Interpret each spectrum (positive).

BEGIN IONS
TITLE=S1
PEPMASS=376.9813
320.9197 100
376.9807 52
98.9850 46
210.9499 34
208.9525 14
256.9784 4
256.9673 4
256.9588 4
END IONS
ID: Likely inorganic or metal-containing ion. tR 54 s.

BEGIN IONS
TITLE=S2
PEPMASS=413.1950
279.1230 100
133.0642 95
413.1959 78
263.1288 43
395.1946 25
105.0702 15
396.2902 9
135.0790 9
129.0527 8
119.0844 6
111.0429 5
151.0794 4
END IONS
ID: Likely formula C24H28O6 ([M+H]+, ion C24H29O6+). tR 49 s.
Peak assignments: 105.0702 C8H9+; 133.0642 C9H9O+; 263.1288 C15H19O4+ loss of C9H10O2; 279.1230 C15H19O5+ loss of C9H10O; 413.1959 C24H29O6+ (precursor)

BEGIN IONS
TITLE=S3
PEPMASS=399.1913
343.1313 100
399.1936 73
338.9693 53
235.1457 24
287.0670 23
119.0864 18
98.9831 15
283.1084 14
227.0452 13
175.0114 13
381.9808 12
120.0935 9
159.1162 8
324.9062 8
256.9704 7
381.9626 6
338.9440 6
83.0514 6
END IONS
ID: Neutral losses: C4H8 to 343.1313. Fragments with one fitting formula: 159.1162 C12H15+, 119.0864 C9H11+. tR 52 s.

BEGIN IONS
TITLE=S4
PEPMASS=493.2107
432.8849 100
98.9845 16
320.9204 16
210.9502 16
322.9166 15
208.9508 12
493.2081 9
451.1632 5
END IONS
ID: Tentative composition C22H39O8P2+. Another ion of the same compound would help confirm this. Some main peaks are unassigned, so the spectrum may be mixed. tR 48 s.

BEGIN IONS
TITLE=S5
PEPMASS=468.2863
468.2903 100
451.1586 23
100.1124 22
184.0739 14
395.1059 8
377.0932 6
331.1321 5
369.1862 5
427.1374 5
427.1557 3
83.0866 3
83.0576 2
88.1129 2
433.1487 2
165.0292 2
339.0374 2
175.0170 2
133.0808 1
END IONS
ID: Fragments with one fitting formula: 100.1124 C6H14N+, 88.1129 C5H14N+, 83.0866 C6H11+. tR 53 s.

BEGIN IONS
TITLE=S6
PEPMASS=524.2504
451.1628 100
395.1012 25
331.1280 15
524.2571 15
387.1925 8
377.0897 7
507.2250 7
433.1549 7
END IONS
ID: Not annotated. tR 50 s.

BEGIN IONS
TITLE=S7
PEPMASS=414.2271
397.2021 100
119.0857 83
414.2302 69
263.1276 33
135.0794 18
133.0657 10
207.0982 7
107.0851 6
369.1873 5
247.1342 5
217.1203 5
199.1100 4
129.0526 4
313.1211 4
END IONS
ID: Likely formula C24H28O5 ([M+NH4]+, ion C24H32NO5+). tR 50 s.
Peak assignments: 107.0851 C8H11+; 119.0857 C9H11+; 133.0657 C9H9O+; 247.1342 C15H19O3+ loss of C9H13NO2; 263.1276 C15H19O4+ loss of C9H13NO; 397.2021 C24H29O5+ loss of NH3; 414.2302 C24H32NO5+ (precursor)

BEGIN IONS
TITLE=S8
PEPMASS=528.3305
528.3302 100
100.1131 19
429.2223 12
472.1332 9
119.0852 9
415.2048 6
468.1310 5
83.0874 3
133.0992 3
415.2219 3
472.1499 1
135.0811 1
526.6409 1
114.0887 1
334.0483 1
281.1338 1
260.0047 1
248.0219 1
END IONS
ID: Fragments with one fitting formula: 135.0811 C9H11O+, 119.0852 C9H11+, 100.1131 C6H14N+. tR 51 s.

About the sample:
Sample origin: Homo sapiens
Study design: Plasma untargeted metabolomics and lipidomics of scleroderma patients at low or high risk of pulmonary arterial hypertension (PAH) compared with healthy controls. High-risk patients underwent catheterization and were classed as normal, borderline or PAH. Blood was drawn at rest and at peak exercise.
Treatment: peak exercise
Method: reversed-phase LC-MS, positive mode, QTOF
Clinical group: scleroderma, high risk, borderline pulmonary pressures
Material: plasma
Study: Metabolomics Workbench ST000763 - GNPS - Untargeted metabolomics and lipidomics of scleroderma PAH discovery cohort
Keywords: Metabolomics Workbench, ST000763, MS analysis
